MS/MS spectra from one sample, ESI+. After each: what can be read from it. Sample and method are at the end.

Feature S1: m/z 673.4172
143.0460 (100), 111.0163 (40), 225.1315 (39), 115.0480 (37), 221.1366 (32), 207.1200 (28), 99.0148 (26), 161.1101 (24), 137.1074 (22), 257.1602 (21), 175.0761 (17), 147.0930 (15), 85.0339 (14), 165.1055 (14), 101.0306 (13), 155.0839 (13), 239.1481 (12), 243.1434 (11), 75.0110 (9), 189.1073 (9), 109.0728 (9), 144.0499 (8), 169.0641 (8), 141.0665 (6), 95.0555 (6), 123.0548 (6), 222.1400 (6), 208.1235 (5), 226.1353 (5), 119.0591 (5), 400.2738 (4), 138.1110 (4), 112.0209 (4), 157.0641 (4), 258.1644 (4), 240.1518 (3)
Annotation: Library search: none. No formula scored well. By mass alone: 141.0665 C6H9N2O2+, 137.1074 C8H13N2+. It comes off at 4.0 min.

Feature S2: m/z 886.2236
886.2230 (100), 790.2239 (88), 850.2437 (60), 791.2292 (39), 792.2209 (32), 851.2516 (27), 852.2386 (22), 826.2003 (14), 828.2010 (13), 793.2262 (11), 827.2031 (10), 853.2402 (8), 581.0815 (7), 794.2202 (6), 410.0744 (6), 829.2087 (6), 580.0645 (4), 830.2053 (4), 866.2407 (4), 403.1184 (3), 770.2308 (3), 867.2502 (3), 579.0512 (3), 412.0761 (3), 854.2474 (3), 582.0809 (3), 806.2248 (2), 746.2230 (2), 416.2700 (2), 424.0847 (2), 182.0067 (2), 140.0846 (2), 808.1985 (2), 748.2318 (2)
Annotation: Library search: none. No formula scored well. Mass differences fit HCl to 850.2437, C2H4O2 to 826.2003. It comes off at 2.0 min.

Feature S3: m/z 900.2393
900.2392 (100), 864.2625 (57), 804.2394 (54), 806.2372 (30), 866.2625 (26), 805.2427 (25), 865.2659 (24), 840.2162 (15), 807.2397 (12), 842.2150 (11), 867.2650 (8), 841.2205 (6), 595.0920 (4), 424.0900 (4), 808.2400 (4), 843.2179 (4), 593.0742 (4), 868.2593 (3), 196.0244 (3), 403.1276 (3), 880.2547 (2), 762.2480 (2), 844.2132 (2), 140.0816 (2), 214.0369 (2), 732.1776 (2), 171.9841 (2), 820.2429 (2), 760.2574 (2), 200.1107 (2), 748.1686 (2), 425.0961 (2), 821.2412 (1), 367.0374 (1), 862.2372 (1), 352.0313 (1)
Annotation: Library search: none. No formula scored well. Mass differences fit HCl to 864.2625, C2H4O2 to 840.2162. It comes off at 2.6 min.

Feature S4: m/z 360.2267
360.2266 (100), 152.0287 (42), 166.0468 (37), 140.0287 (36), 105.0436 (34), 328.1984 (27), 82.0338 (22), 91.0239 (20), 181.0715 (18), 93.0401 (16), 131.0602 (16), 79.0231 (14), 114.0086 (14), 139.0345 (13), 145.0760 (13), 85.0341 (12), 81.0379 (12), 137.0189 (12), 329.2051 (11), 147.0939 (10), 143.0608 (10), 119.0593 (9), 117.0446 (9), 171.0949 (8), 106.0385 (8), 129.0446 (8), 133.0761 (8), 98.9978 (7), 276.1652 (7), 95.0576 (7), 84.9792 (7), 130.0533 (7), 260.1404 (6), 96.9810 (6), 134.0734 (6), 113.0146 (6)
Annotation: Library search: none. No formula scored well. By mass alone: 145.0760 C9H9N2+, 143.0608 C9H7N2+, 133.0761 C8H9N2+, 131.0602 C8H7N2+, 129.0446 C8H5N2+, 117.0446 C7H5N2+. It comes off at 2.2 min.

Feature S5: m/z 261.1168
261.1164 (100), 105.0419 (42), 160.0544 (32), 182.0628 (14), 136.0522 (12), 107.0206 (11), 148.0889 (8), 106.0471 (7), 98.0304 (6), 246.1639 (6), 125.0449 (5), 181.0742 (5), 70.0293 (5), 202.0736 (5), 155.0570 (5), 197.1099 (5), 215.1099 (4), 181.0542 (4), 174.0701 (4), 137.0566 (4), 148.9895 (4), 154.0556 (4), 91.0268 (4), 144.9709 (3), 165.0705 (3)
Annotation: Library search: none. No formula scored well. It comes off at 0.3 min.

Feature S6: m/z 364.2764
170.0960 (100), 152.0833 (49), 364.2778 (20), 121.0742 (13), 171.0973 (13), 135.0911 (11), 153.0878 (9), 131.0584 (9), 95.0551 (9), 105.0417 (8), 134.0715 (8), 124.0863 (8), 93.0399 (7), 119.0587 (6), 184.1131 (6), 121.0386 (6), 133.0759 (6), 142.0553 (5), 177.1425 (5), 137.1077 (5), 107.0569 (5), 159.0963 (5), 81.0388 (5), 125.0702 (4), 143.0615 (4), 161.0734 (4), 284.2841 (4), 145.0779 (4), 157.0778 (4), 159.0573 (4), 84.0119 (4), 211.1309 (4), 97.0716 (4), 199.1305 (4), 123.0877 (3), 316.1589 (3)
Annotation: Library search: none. No formula scored well. By mass alone: 137.1077 C8H13N2+, 135.0911 C8H11N2+, 134.0715 C7H8N3+, 133.0759 C8H9N2+, 124.0863 C6H10N3+. It comes off at 3.5 min.

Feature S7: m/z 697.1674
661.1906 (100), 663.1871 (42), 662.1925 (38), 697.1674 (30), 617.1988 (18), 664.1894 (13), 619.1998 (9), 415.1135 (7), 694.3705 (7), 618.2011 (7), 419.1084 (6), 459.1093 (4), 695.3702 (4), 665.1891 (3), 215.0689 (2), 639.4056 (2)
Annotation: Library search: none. No formula scored well. Mass differences fit HCl to 661.1906, HPO3 to 617.1988. It comes off at 3.3 min.

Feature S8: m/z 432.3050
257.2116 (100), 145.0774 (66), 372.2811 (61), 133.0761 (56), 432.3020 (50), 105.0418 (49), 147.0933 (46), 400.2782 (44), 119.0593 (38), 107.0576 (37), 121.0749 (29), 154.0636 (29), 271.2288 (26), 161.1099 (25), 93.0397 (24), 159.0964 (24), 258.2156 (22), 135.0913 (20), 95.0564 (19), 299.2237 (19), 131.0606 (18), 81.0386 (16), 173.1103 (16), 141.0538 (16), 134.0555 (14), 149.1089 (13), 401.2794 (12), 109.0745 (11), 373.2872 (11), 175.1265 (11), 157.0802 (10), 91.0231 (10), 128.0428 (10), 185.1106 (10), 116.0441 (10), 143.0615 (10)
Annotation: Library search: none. No formula scored well. Mass differences fit CH4O to 400.2782. By mass alone: 135.0913 C8H11N2+, 133.0761 C8H9N2+, 131.0606 C8H7N2+. It comes off at 4.1 min.

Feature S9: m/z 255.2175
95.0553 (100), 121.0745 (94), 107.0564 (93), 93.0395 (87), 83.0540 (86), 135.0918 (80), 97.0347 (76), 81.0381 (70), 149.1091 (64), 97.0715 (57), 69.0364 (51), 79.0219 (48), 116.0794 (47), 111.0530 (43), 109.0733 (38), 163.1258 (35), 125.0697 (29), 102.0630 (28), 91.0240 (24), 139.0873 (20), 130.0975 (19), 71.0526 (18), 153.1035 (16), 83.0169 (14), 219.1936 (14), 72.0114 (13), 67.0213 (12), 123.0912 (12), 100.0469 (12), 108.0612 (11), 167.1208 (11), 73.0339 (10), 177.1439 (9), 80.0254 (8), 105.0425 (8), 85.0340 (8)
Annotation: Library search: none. No formula scored well. By mass alone: 130.0975 C5H12N3O+, 123.0912 C7H11N2+. It comes off at 4.1 min.

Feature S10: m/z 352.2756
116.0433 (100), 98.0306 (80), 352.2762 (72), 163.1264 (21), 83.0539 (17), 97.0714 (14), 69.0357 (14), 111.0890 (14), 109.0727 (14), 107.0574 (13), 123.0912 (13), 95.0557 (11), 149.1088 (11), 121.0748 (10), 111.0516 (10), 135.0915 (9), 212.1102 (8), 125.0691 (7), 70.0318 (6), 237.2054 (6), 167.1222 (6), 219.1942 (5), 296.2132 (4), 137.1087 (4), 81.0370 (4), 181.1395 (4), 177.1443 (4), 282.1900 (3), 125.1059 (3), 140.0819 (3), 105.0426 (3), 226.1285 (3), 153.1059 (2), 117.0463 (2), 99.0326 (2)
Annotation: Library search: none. No formula scored well. By mass alone: 135.0915 C8H11N2+, 123.0912 C7H11N2+. It comes off at 3.5 min.

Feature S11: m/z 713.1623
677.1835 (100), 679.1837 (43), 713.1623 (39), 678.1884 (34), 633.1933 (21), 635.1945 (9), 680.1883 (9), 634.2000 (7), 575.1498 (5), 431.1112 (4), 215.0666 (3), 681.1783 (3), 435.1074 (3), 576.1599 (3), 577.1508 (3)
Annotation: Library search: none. No formula scored well. Mass differences fit HCl to 677.1835, HPO3 to 633.1933. It comes off at 1.5 min.

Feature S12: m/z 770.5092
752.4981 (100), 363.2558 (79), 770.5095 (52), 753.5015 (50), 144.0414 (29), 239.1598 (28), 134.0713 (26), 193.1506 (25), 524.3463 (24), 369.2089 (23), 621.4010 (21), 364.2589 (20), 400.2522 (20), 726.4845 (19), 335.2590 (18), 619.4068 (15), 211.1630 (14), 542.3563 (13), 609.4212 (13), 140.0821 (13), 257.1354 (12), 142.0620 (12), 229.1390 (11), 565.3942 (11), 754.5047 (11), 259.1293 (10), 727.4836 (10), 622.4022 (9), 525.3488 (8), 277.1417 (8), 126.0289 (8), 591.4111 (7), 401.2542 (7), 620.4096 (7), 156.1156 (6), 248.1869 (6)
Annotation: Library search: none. No formula scored well. Mass differences fit H2O to 752.4981. By mass alone: 140.0821 C6H10N3O+, 134.0713 C7H8N3+. It comes off at 2.7 min.

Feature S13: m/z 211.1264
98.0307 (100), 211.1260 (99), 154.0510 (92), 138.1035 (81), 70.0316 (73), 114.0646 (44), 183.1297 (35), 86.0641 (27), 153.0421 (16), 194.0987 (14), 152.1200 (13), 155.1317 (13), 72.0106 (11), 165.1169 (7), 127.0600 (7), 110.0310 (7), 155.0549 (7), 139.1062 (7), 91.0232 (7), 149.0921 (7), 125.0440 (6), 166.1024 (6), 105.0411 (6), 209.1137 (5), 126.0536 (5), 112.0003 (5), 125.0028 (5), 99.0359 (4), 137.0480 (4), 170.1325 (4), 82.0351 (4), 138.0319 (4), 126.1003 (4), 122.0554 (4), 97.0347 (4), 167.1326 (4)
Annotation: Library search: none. No formula scored well. Mass differences fit NH3 to 194.0987. It comes off at 0.3 min.

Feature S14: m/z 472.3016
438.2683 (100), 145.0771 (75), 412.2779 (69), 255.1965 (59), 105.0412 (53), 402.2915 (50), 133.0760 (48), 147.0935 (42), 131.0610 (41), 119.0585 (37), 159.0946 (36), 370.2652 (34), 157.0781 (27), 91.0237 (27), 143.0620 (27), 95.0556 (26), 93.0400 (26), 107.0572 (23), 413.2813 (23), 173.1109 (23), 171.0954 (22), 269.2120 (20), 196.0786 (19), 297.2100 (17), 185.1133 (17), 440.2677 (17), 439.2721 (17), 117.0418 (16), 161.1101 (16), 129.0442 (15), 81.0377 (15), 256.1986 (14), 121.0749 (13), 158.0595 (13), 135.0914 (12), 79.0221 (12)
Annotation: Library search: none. No formula scored well. By mass alone: 135.0914 C8H11N2+, 133.0760 C8H9N2+, 131.0610 C8H7N2+, 129.0442 C8H5N2+. It comes off at 3.9 min.

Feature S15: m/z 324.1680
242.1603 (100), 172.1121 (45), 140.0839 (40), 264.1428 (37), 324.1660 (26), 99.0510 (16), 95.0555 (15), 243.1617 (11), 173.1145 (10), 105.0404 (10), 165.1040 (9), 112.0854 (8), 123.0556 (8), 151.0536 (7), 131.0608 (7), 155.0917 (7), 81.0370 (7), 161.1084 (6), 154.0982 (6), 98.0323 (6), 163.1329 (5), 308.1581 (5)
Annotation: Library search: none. No formula scored well. By mass alone: 172.1121 C12H14N+, 163.1329 C8H19O3+, 131.0608 C8H7N2+, 123.0556 C6H7N2O+. It comes off at 0.5 min.

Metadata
Organism or sample type: Moorena bouillonii
Acquired on: impact HD
Setting: American Samoa
Material: cyanobacterial biomass
Latitude and longitude as deposited: 14.28 S, 170.72 W
Extract: dichloromethane-methanol (2:1)
Shrimp association: shrimp
Data set: Moorena bouillonii extracts
Keywords: Cyanobacterium, Moorena bouillonii
